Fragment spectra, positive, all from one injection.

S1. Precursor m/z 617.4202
(55.055, 9) = C4H7+;(81.071, 15) = C6H9+;(83.086, 33) = C6H11+;(95.086, 9) = C7H11+;(107.086, 17) = C8H11+
(109.102, 9) = C8H13+;(121.102, 10) = C9H13+;(133.102, 11) = C10H13+;(135.118, 12) = C10H15+;(145.102, 12) = C11H13+
(147.117, 9) = C11H15+;(157.101, 9) = C12H13+;(159.117, 9) = C12H15+;(165.091, 25) = C10H13O2+;(171.118, 11) = C13H15+
(181.122, 30) = C11H17O2+;(183.117, 9) = C14H15+;(197.133, 13) = C15H17+;(203.143, 9) = C14H19O+;(207.139, 13) = C13H19O2+
(221.154, 63) = C14H21O2+;(223.149, 9) = C17H19+;(225.148, 11) = C13H21O3+;(233.155, 10) = C15H21O2+;(286.194, 12) = C19H26O2+•
(299.201, 12) = C20H27O2+;(525.356, 84) = C33H49O5+ (loss of C7H8);(617.420, 100) = C40H57O5+ precursor
Ion C40H57O5+, likely [M+H]+ of C40H56O5; structure open. Class: Prenol lipids. (p = 0.82). Elutes at 7.3 min.

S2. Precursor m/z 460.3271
(69.034, 4) = C4H5O+;(85.029, 81) = C4H5O2+;(87.008, 6) = C3H3O3+;(93.070, 5) = C7H9+;(97.029, 13) = C5H5O2+
(99.044, 5) = C5H7O2+;(105.019, 45) = C3H5O4+;(109.029, 13) = C6H5O2+;(121.101, 6) = C9H13+;(127.039, 46) = C6H7O3+
(141.018, 21) = C6H5O4+;(145.049, 23) = C6H9O4+;(147.029, 5) = C5H7O5+;(147.079, 3);(159.029, 14) = C6H7O5+
(163.885, 3);(189.039, 12) = C7H9O6+;(231.050, 24) = C9H11O7+;(240.068, 3);(249.060, 9)
(250.253, 5) = C17H32N+;(261.060, 6);(262.253, 21) = C18H32N+;(273.060, 8);(280.263, 100) = C18H34NO+
(389.070, 4);(442.315, 7) = C24H44NO6+ (loss of H2O);(460.325, 4) = C24H46NO7+ precursor
Ion C24H46NO7+, likely [M+H]+ of C24H45NO7; structure open. (p = 0.76). Elutes at 6.6 min.

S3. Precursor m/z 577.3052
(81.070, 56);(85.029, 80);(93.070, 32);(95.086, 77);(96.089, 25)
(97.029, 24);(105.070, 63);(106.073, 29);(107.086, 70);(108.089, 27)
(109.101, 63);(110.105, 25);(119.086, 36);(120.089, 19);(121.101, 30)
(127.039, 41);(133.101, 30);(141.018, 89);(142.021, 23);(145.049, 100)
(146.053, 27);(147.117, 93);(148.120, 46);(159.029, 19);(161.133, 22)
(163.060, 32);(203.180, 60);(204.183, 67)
Ion C27H46NO12+, likely [M+NH4]+ of C27H42O12; structure open. What was isolated is the M+1 isotope of that ion. (p = 0.88). Elutes at 6.5 min.

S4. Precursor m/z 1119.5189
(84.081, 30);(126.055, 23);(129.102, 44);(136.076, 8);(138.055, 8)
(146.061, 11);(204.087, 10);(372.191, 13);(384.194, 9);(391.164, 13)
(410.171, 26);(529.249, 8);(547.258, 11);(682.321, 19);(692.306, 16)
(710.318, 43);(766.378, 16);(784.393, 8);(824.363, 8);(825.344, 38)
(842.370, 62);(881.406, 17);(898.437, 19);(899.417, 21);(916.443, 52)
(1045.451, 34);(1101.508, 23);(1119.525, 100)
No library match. No confident formula. Mass differences fit H2O to 1101.508, C8H13NO5 to 916.443. Low-mass fragments fit 138.055 C7H8NO2+, 84.081 C5H10N+. Possible markers: 84.081 (lysine or pipecolate immonium). Elutes at 6.3 min.

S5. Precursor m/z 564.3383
(67.055, 10) = C5H7+;(81.070, 18) = C6H9+;(93.070, 11) = C7H9+;(95.086, 12) = C7H11+;(97.065, 11) = C6H9O+
(107.086, 10) = C8H11+;(119.085, 6) = C9H11+;(121.102, 7) = C9H13+;(127.039, 7) = C6H7O3+;(131.086, 7) = C10H11+
(133.102, 12) = C10H13+;(135.117, 17) = C10H15+;(145.101, 6) = C11H13+;(147.118, 8) = C11H15+;(149.096, 12) = C10H13O+
(149.133, 15) = C11H17+;(159.116, 21) = C12H15+;(161.132, 7) = C12H17+;(163.112, 8) = C11H15O+;(177.127, 27) = C12H17O+
(179.144, 8) = C12H19O+;(181.123, 7) = C11H17O2+;(195.138, 15) = C12H19O2+;(255.159, 47) = C14H23O4+;(269.175, 100) = C15H25O4+
(275.199, 29);(349.238, 41);(367.250, 9) = C21H35O5+
Ion C27H50NO11+, likely [M+NH4]+ of C27H46O11; structure open. (p = 0.90). Elutes at 6.3 min.

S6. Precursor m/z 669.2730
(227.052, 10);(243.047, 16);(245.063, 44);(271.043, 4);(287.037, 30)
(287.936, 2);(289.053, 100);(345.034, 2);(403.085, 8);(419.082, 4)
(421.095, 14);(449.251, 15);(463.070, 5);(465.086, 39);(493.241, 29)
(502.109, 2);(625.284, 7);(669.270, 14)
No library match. Ranked ion formulas (unconfirmed): C30H46NaO15+ (92% of fragment height). Mass differences fit C6H8O6 to 493.241. Elutes at 6.6 min.

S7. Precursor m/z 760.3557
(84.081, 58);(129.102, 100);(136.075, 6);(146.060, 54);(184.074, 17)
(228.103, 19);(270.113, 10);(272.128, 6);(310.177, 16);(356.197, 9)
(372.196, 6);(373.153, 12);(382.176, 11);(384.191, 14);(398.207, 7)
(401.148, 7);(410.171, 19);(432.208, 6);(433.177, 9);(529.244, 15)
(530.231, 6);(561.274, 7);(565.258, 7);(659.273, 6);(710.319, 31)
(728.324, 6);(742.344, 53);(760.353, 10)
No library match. No confident formula. Mass differences fit H2O to 742.344. Low-mass fragments fit 84.081 C5H10N+. Possible markers: 84.081 (lysine or pipecolate immonium). Elutes at 6.1 min.

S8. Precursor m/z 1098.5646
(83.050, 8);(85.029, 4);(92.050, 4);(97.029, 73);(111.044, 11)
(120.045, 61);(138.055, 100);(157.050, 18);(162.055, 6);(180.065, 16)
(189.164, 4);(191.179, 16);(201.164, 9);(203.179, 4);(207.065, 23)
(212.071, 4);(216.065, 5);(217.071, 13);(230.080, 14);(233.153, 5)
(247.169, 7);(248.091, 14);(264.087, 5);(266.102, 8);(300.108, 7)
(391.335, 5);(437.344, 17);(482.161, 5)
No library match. No confident formula. Low-mass fragments fit 111.044 C6H7O2+, 97.029 C5H5O2+, 83.050 C5H7O+. Elutes at 6.3 min.

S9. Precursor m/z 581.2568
(57.012, 2);(199.022, 3);(201.036, 14);(203.053, 41) = C6H12NaO6+;(258.779, 3)
(294.352, 3);(377.069, 4);(379.084, 20) = C12H20NaO12+;(386.222, 4);(405.224, 100) = C21H34NaO6+
(581.256, 38) = C27H42NaO12+ precursor
Ion formula probably C27H42NaO12+. (p = 0.73). Elutes at 6.3 min.

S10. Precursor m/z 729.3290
(60.032, 1);(74.051, 2);(241.122, 2) = C16H17O2+;(272.290, 2);(339.383, 2)
(421.130, 2);(469.206, 7);(493.159, 2);(535.196, 3);(549.268, 8) = C27H42NaO10+
(558.886, 2);(567.278, 11) = C27H44NaO11+;(617.237, 3);(631.259, 14);(711.320, 31) = C33H52NaO15+ (loss of H2O)
(729.330, 100) = C33H54NaO16+ precursor
Ion formula probably C33H54NaO16+. This ion alone may not settle the call. (p = 0.69). Elutes at 6.4 min.

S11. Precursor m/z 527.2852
(69.034, 11) = C4H5O+;(69.071, 10) = C5H9+;(81.034, 15) = C5H5O+;(81.070, 15) = C6H9+;(85.029, 16) = C4H5O2+
(95.086, 9) = C7H11+;(97.029, 14) = C5H5O2+;(107.086, 14) = C8H11+;(109.029, 8) = C6H5O2+;(109.101, 13) = C8H13+
(121.101, 12) = C9H13+;(125.097, 16) = C8H13O+;(127.039, 17) = C6H7O3+;(133.101, 18) = C10H13+;(147.081, 10) = C10H11O+
(151.112, 20) = C10H15O+;(161.096, 8) = C11H13O+;(189.112, 22) = C9H17O4+;(193.122, 11) = C12H17O2+;(211.133, 13) = C12H19O3+
(223.133, 10) = C13H19O3+;(227.127, 10) = C12H19O4+;(253.143, 12) = C14H21O4+;(273.184, 43);(291.195, 100) = C18H27O3+
(347.222, 19) = C21H31O4+;(365.234, 42) = C21H33O5+;(527.292, 25) = C27H43O10+ precursor
Ion formula probably C27H43O10+. (p = 0.66). Elutes at 6.2 min.

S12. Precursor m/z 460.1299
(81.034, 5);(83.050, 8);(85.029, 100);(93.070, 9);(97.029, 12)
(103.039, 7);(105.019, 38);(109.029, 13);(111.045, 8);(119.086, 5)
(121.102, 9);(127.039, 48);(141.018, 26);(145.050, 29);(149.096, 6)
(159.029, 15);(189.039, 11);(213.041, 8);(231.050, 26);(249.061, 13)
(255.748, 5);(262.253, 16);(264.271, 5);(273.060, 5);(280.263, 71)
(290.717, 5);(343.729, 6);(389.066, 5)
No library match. No confident formula. Low-mass fragments fit 121.102 C9H13+, 111.045 C6H7O2+, 109.029 C6H5O2+, 105.019 C3H5O4+, 103.039 C4H7O3+, 97.029 C5H5O2+, 93.070 C7H9+, 85.029 C4H5O2+, 83.050 C5H7O+, 81.034 C5H5O+. Elutes at 6.6 min.

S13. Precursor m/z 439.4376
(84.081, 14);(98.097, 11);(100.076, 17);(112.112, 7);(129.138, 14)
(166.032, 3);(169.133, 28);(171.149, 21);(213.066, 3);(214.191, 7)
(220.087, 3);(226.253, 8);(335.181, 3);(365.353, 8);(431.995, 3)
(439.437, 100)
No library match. Ranked ion formulas (unconfirmed): C26H55N4O+ (85% of fragment height). Top candidate: [M+H]+ of C26H54N4O. If C26H55N4O+: fragments: 365.353 C23H45N2O+, 226.253 C15H32N+, 214.191 C11H24N3O+, 171.149 C9H19N2O+, 169.133 C9H17N2O+, 129.138 C7H17N2+, 112.112 C7H14N+, 100.076 C5H10NO+, 98.097 C6H12N+, 84.081 C5H10N+. Elutes at 6.9 min.

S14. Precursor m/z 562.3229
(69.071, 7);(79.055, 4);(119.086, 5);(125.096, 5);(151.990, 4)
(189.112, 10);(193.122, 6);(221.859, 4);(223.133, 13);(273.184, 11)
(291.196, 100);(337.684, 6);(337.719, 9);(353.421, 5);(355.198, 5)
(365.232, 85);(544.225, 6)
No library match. Ranked ion formulas (unconfirmed): C27H48NO11+ (75% of fragment height). If C27H48NO11+: peaks explained: 365.232 C21H33O5+, 355.198 C15H31O9+, 291.196 C18H27O3+, 273.184 C18H25O2+, 223.133 C13H19O3+, 193.122 C12H17O2+, 189.112 C9H17O4+, 125.096 C8H13O+, 119.086 C9H11+, 79.055 C6H7+, 69.071 C5H9+. Elutes at 6.7 min.

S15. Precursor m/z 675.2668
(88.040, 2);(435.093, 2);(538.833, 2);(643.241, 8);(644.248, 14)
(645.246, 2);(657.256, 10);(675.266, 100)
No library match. Ranked ion formulas (unconfirmed): C35H39N4O10+ (91% of fragment height). Mass differences fit H2O to 657.256, CH4O to 643.241. Low-mass fragments fit 88.040 C3H6NO2+. Elutes at 6.8 min.

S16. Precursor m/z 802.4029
(84.081, 63) = C5H10N+;(129.102, 100) = C6H13N2O+;(146.060, 46) = C9H8NO+;(184.073, 7);(228.102, 13) = C14H14NO2+
(292.190, 9);(310.176, 39) = C15H24N3O4+;(320.160, 8);(365.186, 7) = C22H25N2O3+;(372.193, 27)
(373.156, 7) = C23H21N2O3+;(382.176, 11);(384.191, 11);(391.166, 16);(410.169, 28) = C18H20N9O3+
(419.162, 11);(465.239, 11);(475.223, 7);(529.250, 7) = C35H33N2O3+;(547.256, 12)
(565.265, 9);(603.321, 8);(619.462, 10);(710.325, 11) = C42H42N6O5+•;(728.327, 67)
(774.412, 8) = C43H52N9O5+ (loss of CO);(784.395, 32) = C44H50N9O5+ (loss of H2O);(802.402, 24) = C44H52N9O6+ precursor
Ion formula probably C44H52N9O6+. (p = 0.51). Elutes at 6.8 min.

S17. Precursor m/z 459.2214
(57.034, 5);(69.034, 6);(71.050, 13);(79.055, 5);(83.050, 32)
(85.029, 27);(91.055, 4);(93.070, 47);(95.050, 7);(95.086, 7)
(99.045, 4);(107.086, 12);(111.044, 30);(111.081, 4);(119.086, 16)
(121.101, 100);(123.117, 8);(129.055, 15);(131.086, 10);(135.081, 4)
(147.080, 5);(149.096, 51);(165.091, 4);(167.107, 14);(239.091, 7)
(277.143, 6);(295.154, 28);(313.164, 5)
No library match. Ranked ion formulas (unconfirmed): C22H35O10+ (100% of fragment height). Top candidate: [M+H]+ of C22H34O10. If C22H35O10+: fragments: 313.164 C16H25O6+, 295.154 C16H23O5+, 277.143 C16H21O4+, 239.091 C12H15O5+, 167.107 C10H15O2+, 165.091 C10H13O2+, 149.096 C10H13O+, 147.080 C10H11O+, 131.086 C10H11+, 129.055 C6H9O3+, 123.117 C9H15+, 121.101 C9H13+, 119.086 C9H11+, 111.081 C7H11O+, 111.044 C6H7O2+, 107.086 C8H11+, 99.045 C5H7O2+, 95.086 C7H11+, 95.050 C6H7O+, 93.070 C7H9+, 91.055 C7H7+, 85.029 C4H5O2+, 83.050 C5H7O+, 79.055 C6H7+, 71.050 C4H7O+, 69.034 C4H5O+, 57.034 C3H5O+. Elutes at 6.1 min.

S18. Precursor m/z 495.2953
(81.070, 20) = C6H9+;(85.029, 22) = C4H5O2+;(91.040, 13) = C3H7O3+;(93.070, 16) = C7H9+;(95.086, 11) = C7H11+
(121.102, 15) = C9H13+;(127.039, 12) = C6H7O3+;(135.116, 18) = C10H15+;(173.133, 12) = C13H17+;(257.045, 12) = C14H9O5+
(259.206, 22) = C18H27O+;(283.205, 11) = C20H27O+;(333.243, 52) = C21H33O3+;(337.731, 17);(337.765, 15)
(349.212, 12);(361.236, 20);(363.253, 12) = C22H35O4+;(363.732, 12);(367.225, 14)
(375.256, 18) = C23H35O4+;(417.261, 15);(429.264, 16) = C26H37O5+ (loss of CH6O3);(441.263, 33) = C27H37O5+ (loss of 3 H2O);(459.275, 34) = C27H39O6+ (loss of 2 H2O)
(477.117, 37);(477.286, 45) = C27H41O7+ (loss of H2O);(495.295, 100) = C27H43O8+ precursor
Ion formula probably C27H43O8+. (p = 0.89). Elutes at 6.8 min.

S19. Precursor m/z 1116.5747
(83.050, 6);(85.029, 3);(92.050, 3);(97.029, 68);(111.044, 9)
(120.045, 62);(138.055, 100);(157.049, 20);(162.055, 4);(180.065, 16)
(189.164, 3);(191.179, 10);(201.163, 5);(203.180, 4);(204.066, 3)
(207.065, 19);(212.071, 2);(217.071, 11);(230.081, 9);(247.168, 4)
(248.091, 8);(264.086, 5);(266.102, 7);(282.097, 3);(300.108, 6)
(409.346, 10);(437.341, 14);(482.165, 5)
Ion formula probably C51H88NO25+. What was isolated is the M+2 isotope of that ion. (p = 0.82). Elutes at 6.3 min.

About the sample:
Sample origin: Albizia julibrissin
Instrument: Orbitrap Fusion
Sample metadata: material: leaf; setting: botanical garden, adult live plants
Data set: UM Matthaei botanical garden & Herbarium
